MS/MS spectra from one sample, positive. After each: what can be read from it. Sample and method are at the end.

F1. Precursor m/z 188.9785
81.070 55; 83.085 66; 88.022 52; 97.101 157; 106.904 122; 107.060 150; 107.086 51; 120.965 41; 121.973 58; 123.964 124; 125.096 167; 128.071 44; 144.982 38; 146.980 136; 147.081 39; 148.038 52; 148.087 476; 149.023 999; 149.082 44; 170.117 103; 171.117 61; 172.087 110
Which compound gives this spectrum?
Reads as inorganic or metal-containing ion. This scan alone may not settle the call. Retention 497 s.

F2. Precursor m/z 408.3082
57.070 141 C4H9+; 71.086 41 C5H11+; 81.019 999 CH5O4+; 89.060 117; 94.026 317 C3H5NNaO+; 108.042 78 C4H7NNaO+; 133.086 41; 136.073 80 C6H11NNaO+; 150.089 90 C7H13NNaO+; 156.138 97 C9H18NO+; 164.104 105 C8H15NNaO+; 178.120 157 C9H17NNaO+; 192.136 83 C10H19NNaO+; 206.152 113 C11H21NNaO+; 220.167 28; 221.175 130 C11H25O4+; 236.161 125 C12H23NNaO2+; 248.162 78 C13H23NNaO2+; 250.177 732 C13H25NNaO2+; 251.179 32; 257.044 92; 266.173 209 C13H25NNaO3+
What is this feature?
Likely formula C22H43NO4 ([M+Na]+, ion C22H43NNaO4+). This scan alone may not settle the call. Retention 500 s.

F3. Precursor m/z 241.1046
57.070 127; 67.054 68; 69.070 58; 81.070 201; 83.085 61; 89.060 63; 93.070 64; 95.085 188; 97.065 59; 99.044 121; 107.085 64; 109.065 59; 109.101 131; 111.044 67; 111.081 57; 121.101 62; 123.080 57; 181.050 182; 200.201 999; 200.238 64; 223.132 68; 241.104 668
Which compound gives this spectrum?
Tentative composition C10H18NaO5+. Retention 485 s.

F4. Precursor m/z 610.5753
52.917 16; 57.070 23; 67.054 19; 71.085 24; 83.085 20; 95.086 19; 168.821 18; 255.231 224 C16H31O2+; 283.263 999 C18H35O2+; 284.266 93; 311.294 220 C20H39O2+; 453.781 23; 610.573 205 C38H76NO4+ precursor
Best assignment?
The ion is C38H76NO4+. Retention 495 s.
Ranked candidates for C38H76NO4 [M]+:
- bis(2-hexadecanoyloxyethyl)-dimethylazanium, CCCCCCCCCCCCCCCC(=O)OCC[N+](C)(C)CCOC(=O)CCCCCCCCCCCCCCC 30%
- not listed 70%

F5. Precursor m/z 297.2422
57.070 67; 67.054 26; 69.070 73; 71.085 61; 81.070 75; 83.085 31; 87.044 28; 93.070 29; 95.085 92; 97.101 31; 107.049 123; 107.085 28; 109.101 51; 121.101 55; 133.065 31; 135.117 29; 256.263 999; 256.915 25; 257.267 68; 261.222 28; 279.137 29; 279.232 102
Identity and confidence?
The ion is C18H33O3+. Some main peaks are unassigned, so the spectrum may be mixed. Retention 494 s.

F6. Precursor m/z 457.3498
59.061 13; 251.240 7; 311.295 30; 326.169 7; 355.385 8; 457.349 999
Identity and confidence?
The ion is C24H50NaO6+. This ion alone may not settle the call. Retention 485 s.

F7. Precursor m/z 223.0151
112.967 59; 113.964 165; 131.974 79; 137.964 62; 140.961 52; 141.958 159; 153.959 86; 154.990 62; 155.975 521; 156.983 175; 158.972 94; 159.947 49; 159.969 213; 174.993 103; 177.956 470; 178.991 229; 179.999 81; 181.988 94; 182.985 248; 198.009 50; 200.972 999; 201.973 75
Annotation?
Reads as inorganic or metal-containing ion. Retention 497 s.

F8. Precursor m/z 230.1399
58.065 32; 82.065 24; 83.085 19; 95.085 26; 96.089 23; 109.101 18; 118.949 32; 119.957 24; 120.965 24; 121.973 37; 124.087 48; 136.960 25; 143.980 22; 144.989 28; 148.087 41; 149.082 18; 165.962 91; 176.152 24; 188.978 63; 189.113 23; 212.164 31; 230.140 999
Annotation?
Tentative composition C12H16N5+. This spectrum alone may not be enough to confirm it. Retention 491 s.

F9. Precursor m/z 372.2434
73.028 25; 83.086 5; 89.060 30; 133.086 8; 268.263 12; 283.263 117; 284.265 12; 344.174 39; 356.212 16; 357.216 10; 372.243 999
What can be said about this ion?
Tentative composition C25H30N3+. Retention 498 s.

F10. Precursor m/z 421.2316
50.958 16; 56.962 15; 57.070 40 C4H9+ from *CCCC; 69.972 98; 71.086 26 C5H11+; 84.910 18; 85.101 26 C6H13+; 89.060 77 C4H9O2+; 109.101 18 C8H13+; 110.884 17; 146.982 321 C2H5NaO4P+; 171.137 31 C10H19O2+; 203.045 29 C6H13NaO4P+; 221.055 142 C6H15NaO5P+; 321.143 287 C12H27NaO6P+; 405.353 24; 421.233 999 C18H39NaO7P+ precursor
Identity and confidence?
[M+Na]+ of C18H39O7P, probably Tri(butoxyethyl)phosphate, CCCCOCCOP(=O)(OCCOCCCC)OCCOCCCC. Class: Organic phosphoric acids and derivatives. Retention 500 s.
Ranked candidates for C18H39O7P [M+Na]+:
- Tri(butoxyethyl)phosphate, CCCCOCCOP(=O)(OCCOCCCC)OCCOCCCC 88%
- not listed 12%

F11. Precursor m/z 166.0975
59.061 78 C2H7N2+; 81.070 47 C6H9+ (loss of C2H3N3O); 83.060 192 C4H7N2+ (loss of C4H5NO); 84.960 79; 95.085 62 C7H11+ (loss of CHN3O); 102.956 55; 107.060 120 C6H7N2+ (loss of C2H5NO); 107.085 90; 109.065 47 C7H9O+ (loss of CH3N3); 124.087 999 C6H10N3+ (loss of C2H2O); 125.071 118 C6H9N2O+ (loss of C2H3N); 125.082 406; 125.090 57; 125.964 107; 125.972 101; 142.967 349; 143.976 60; 148.087 250 C8H10N3+ (loss of H2O); 149.023 54; 149.071 52 C8H9N2O+ (loss of NH3); 149.082 47; 166.097 691 C8H12N3O+ precursor
What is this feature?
Likely formula C8H11N3O ([M+H]+, ion C8H12N3O+). Retention 499 s.

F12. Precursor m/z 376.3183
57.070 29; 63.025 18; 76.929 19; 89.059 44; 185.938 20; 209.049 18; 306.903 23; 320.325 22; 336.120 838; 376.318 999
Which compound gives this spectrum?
The ion is C22H43NNaO2+. This ion alone may not settle the call. Retention 491 s.

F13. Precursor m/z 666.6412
57.070 33; 69.070 17; 71.086 21; 83.086 15; 89.877 16; 243.930 17; 283.262 35; 296.678 16; 309.280 22; 311.294 999 C20H39O2+; 312.296 131; 338.320 14; 481.301 16; 649.294 15; 666.640 123 C42H84NO4+ precursor
Annotation?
Tentative composition C42H84NO4+. Retention 496 s.
Ranked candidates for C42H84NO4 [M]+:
- dimethylbis[2-(octadecanoyloxy)ethyl]azanium, CCCCCCCCCCCCCCCCCC(=O)OCC[N+](C)(C)CCOC(=O)CCCCCCCCCCCCCCCCC 30%
- not listed 70%

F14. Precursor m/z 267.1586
73.028 487 C3H5O2+; 81.070 441 C6H9+; 83.086 155 C6H11+; 89.060 369; 90.977 120; 91.055 152 C7H7+; 93.070 163 C7H9+; 95.085 472 C7H11+; 97.101 127 C7H13+; 98.984 999; 99.044 380 C5H7O2+; 107.086 168 C8H11+; 109.065 137 C7H9O+; 109.101 165 C8H13+; 123.081 301 C8H11O+; 123.117 154 C9H15+; 149.096 134 C10H13O+; 167.107 137 C10H15O2+; 209.117 437 C12H17O3+ (loss of C3H6O); 249.149 325 C15H21O3+ (loss of H2O); 249.185 289; 267.157 470 C15H23O4+ precursor
What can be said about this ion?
Likely formula C15H22O4 ([M+H]+, ion C15H23O4+). Retention 487 s.

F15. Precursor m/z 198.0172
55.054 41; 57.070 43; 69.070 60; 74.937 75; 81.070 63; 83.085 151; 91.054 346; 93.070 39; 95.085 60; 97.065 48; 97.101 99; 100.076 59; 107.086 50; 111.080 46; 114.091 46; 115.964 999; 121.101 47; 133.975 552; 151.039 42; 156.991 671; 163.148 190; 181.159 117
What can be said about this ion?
Formula: undetermined. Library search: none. Retention 500 s.

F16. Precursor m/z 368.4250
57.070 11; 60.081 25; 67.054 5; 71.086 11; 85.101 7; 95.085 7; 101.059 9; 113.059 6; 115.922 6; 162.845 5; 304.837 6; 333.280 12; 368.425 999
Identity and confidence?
[M]+ of C25H54N; probably docosyl(trimethyl)azanium, CCCCCCCCCCCCCCCCCCCCCC[N+](C)(C)C or a near isomer. Retention 487 s.

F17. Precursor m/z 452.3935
57.070 253 C4H9+; 61.934 32; 71.086 253 C5H11+; 85.101 233 C6H13+; 89.060 999; 133.086 332; 151.097 42 C6H15O4+; 155.071 67 C8H11O3+; 163.133 46 C8H19O3+; 177.111 45; 217.109 44; 239.149 183 C10H23O6+; 435.368 168 C24H51O6+ (loss of NH3)
Which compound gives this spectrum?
[M+NH4]+ of C24H50O6; a weak lead is CCCCCCCCCCCCCCOCCOCCOCCOCCOCCO or something close to it. Class: Organooxygen compounds. Retention 486 s.
Ranked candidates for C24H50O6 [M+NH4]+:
- CCCCCCCCCCCCCCOCCOCCOCCOCCOCCO 54%
- not listed 46%

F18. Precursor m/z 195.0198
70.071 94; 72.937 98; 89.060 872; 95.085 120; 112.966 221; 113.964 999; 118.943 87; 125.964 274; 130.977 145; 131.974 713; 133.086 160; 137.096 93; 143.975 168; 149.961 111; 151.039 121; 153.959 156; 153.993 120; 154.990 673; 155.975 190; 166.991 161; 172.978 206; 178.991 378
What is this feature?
Neutral losses: C2H7N to 149.961. Formula: undetermined. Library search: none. Retention 501 s.

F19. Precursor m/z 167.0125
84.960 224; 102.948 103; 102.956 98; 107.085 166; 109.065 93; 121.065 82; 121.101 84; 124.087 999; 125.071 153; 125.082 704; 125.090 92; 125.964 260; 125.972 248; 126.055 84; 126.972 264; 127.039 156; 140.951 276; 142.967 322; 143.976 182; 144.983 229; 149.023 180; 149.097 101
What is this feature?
Reads as inorganic or metal-containing ion. This scan alone may not settle the call. Retention 493 s.

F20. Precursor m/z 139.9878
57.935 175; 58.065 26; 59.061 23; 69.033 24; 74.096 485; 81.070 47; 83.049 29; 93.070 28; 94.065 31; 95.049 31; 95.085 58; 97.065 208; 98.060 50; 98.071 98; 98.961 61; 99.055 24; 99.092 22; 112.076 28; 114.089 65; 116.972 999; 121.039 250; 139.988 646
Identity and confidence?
Reads as inorganic or metal-containing ion. This scan alone may not settle the call. Retention 497 s.

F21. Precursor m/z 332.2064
57.070 67 C4H9+; 57.935 32; 58.065 183 C3H8N+; 66.077 30; 67.055 30; 70.982 47; 73.029 38; 91.054 381 C7H7+; 95.086 56 C7H11+; 105.033 63 C7H5O+; 107.085 38; 113.060 47 C6H9O2+; 119.085 50 C9H11+; 149.060 999 C9H9O2+; 202.900 53; 228.878 294; 240.268 296; 268.872 252; 286.885 344; 291.890 157; 308.900 64; 309.901 163
What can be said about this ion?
Tentative composition C16H30NO6+. This spectrum alone may not be enough to confirm it. Retention 486 s.

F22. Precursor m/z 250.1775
57.070 38 C4H9+; 59.037 15; 59.049 105 C3H7O+; 71.057 15; 81.070 50 C6H9+; 93.069 32 C7H9+; 95.085 40 C7H11+; 99.044 16 C5H7O2+; 109.101 23 C8H13+; 117.091 15 C6H13O2+; 121.101 18 C9H13+; 125.090 57; 149.133 14 C11H17+; 163.112 15 C11H15O+ (loss of C2H10NNaO); 191.142 22 C13H19O+ (loss of H6NNaO); 193.123 19; 208.170 21 C13H22NO+ (loss of H3NaO); 209.080 14; 210.185 18 C13H24NO+ (loss of HNaO); 226.897 15; 233.154 14; 250.178 999 C13H25NNaO2+ precursor
What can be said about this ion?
[M+Na]+ of C13H25NO2; a weak lead is 13-aminotridec-8-enoic acid, NCCCCC=CCCCCCCC(=O)O or something close to it. Class: Fatty Acyls. This ion alone may not settle the call. Retention 501 s.

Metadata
Acquired on: Q Exactive
Sample: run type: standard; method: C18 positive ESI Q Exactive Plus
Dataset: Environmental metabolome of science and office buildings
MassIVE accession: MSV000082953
